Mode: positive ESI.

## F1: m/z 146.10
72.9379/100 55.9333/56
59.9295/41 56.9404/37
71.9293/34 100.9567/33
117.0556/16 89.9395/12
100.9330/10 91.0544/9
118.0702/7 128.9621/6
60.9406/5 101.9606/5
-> Reads as inorganic or metal-containing ion. It comes off at 8.1 min.

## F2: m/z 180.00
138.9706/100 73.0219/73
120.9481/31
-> Reads as inorganic or metal-containing ion. A better scan would help confirm this. It comes off at 8.1 min.

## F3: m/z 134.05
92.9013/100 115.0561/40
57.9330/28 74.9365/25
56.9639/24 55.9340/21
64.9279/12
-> Reads as inorganic or metal-containing ion. A better scan would help confirm this. It comes off at 8.1 min.

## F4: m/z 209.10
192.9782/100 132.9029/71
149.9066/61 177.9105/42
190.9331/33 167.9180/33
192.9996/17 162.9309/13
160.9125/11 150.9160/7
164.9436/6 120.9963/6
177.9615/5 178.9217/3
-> Reads as inorganic or metal-containing ion. It comes off at 8.0 min.

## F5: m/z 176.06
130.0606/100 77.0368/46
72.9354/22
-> Reads as inorganic or metal-containing ion. A better scan would help confirm this. It comes off at 8.2 min.

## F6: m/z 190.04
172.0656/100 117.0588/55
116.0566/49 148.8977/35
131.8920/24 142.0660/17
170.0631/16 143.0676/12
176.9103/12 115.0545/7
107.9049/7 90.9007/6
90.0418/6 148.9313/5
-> Reads as inorganic or metal-containing ion. A better scan would help confirm this. It comes off at 8.1 min.

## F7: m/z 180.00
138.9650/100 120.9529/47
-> Reads as inorganic or metal-containing ion. A better scan would help confirm this. It comes off at 8.2 min.

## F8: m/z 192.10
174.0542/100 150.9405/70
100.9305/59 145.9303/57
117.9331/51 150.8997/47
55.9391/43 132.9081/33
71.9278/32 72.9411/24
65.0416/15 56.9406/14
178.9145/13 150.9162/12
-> Reads as inorganic or metal-containing ion. A better scan would help confirm this. It comes off at 8.1 min.

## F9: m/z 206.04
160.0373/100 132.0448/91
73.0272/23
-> Reads as inorganic or metal-containing ion. A better scan would help confirm this. It comes off at 8.0 min.

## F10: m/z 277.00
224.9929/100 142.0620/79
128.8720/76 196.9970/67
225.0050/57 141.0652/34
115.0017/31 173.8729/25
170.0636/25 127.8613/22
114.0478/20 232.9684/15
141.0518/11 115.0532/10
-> Reads as inorganic or metal-containing ion. A better scan would help confirm this. It comes off at 8.1 min.

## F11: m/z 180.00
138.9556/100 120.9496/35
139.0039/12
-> Reads as inorganic or metal-containing ion. A better scan would help confirm this. It comes off at 8.0 min.

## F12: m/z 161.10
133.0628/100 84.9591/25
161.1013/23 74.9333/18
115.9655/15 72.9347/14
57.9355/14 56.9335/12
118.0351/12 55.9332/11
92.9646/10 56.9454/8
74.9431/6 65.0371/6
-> Reads as inorganic or metal-containing ion. A better scan would help confirm this. It comes off at 8.0 min.

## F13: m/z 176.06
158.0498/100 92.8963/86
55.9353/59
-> Reads as inorganic or metal-containing ion. A better scan would help confirm this. It comes off at 8.0 min.

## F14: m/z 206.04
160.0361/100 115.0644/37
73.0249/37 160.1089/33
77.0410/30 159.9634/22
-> Reads as inorganic or metal-containing ion. A better scan would help confirm this. It comes off at 7.9 min.

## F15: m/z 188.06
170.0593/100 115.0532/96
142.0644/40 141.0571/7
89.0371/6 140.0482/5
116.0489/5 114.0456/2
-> Reads as inorganic or metal-containing ion. A better scan would help confirm this. It comes off at 8.1 min.

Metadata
MS platform: ABI Sciex 5600 TripleTOF
Study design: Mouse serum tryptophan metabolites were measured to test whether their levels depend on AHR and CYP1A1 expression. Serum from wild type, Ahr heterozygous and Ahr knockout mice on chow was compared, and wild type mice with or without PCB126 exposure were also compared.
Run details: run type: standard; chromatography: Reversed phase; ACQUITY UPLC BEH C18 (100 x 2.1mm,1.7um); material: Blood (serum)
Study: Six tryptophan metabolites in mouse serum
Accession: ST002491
